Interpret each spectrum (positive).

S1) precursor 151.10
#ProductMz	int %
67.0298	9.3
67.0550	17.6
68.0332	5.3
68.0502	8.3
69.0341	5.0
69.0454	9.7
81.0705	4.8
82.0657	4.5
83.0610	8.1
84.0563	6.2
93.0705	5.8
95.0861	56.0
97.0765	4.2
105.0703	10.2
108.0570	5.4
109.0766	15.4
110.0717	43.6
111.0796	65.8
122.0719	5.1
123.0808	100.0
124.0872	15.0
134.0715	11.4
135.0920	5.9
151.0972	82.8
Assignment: Small ions: 134.0715 C7H8N3+, 124.0872 C6H10N3+, 123.0808 C8H11O+, 122.0719 C6H8N3+, 110.0717 C5H8N3+, 109.0766 C6H9N2+, 105.0703 C8H9+, 95.0861 C7H11+, 93.0705 C7H9+, 83.0610 C4H7N2+, 69.0454 C3H5N2+, 68.0502 C4H6N+. Retention 9.3 min.

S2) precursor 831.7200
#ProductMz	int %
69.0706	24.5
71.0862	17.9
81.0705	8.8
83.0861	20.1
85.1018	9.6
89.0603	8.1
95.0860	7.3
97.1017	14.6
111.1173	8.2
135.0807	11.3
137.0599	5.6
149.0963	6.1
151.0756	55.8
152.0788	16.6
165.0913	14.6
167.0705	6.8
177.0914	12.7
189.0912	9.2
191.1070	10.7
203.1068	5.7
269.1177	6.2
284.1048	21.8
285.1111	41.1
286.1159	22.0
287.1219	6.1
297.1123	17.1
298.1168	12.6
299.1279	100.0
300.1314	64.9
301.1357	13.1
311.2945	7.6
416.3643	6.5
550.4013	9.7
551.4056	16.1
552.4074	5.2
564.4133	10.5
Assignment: Small ions: 149.0963 C10H13O+, 135.0807 C9H11O+, 111.1173 C8H15+, 97.1017 C7H13+, 95.0860 C7H11+, 89.0603 C4H9O2+, 85.1018 C6H13+, 83.0861 C6H11+, 81.0705 C6H9+, 71.0862 C5H11+. Retention 9.3 min.

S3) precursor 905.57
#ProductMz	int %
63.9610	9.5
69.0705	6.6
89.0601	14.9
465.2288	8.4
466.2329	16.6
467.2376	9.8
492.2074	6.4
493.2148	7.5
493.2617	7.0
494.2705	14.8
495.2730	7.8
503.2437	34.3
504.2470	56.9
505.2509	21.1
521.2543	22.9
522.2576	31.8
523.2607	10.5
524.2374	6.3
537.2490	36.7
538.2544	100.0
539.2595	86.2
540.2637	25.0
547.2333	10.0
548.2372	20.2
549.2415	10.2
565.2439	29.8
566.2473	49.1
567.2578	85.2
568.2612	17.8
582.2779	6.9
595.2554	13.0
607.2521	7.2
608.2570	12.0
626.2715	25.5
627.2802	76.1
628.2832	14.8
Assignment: Tentative composition C55H75N4O7+. The selected precursor is its M+2 isotope peak. Retention 9.3 min.

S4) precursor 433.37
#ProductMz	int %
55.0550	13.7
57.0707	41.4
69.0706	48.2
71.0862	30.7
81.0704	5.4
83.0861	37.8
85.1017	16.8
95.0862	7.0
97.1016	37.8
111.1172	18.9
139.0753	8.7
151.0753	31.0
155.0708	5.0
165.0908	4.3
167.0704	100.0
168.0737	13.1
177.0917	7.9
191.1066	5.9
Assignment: Small ions: 111.1172 C8H15+, 97.1016 C7H13+, 95.0862 C7H11+, 85.1017 C6H13+, 83.0861 C6H11+, 81.0704 C6H9+, 71.0862 C5H11+, 69.0706 C5H9+. Retention 9.3 min.

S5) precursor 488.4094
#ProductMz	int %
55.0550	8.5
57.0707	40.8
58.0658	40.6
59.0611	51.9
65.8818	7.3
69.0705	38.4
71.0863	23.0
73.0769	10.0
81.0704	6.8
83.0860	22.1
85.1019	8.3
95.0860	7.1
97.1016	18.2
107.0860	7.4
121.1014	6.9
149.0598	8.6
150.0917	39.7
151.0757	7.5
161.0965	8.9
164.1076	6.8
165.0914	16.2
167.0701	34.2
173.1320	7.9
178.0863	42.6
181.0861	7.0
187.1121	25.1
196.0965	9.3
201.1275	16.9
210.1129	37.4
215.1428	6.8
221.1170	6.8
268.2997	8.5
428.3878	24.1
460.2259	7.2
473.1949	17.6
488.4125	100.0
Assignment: Small ions: 165.0914 C10H13O2+, 164.1076 C10H14NO+, 151.0757 C9H11O2+, 150.0917 C9H12NO+, 107.0860 C8H11+, 97.1016 C7H13+, 95.0860 C7H11+, 85.1019 C6H13+, 83.0860 C6H11+, 81.0704 C6H9+, 69.0705 C5H9+. Retention 9.3 min.

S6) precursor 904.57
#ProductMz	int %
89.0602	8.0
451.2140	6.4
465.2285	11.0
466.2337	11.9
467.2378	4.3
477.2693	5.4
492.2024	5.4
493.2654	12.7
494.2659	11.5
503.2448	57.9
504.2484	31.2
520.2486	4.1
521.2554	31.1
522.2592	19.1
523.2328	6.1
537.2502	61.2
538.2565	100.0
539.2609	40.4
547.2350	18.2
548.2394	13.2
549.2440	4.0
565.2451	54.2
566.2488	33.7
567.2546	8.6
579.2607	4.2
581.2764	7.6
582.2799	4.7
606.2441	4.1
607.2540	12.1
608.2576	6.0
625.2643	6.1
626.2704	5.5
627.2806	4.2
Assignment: Tentative composition C55H75N4O7+. The selected precursor is its M+1 isotope peak. Retention 9.3 min.

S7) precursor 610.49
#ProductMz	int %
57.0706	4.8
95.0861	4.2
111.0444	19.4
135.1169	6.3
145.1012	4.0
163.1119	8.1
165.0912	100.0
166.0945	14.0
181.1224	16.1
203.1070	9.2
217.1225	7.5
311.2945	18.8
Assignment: Small ions: 163.1119 C11H15O+, 135.1169 C10H15+, 111.0444 C6H7O2+. Retention 9.4 min.

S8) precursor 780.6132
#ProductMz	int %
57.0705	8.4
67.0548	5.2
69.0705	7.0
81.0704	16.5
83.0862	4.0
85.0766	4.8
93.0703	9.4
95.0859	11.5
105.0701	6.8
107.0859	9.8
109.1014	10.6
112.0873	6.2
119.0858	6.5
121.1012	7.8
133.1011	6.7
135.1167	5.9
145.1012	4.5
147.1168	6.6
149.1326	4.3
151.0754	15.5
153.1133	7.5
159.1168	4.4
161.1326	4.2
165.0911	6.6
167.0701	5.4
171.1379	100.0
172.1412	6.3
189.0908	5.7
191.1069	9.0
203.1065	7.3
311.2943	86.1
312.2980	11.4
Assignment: Small ions: 171.1379 C10H19O2+, 153.1133 C7H13N4+, 147.1168 C11H15+, 135.1167 C10H15+, 119.0858 C9H11+, 112.0873 C5H10N3+, 109.1014 C8H13+, 107.0859 C8H11+, 105.0701 C8H9+, 95.0859 C7H11+, 93.0703 C7H9+, 81.0704 C6H9+, 69.0705 C5H9+, 67.0548 C5H7+, 57.0705 C4H9+. Retention 9.4 min.

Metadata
Sample origin: Euphorbiaceae
Instrument: Q-Exactive Plus
Study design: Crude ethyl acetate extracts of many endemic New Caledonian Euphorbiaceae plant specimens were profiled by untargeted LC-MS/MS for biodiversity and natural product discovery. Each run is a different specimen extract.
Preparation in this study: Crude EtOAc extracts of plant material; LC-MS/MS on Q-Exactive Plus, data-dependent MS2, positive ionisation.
Sample metadata: extract: ethyl acetate; setting: New Caledonia; material: plant crude extract; method: Q-Exactive Plus, ddMS2, positive mode
Title: New Caledonian Euphorbiaceae part2
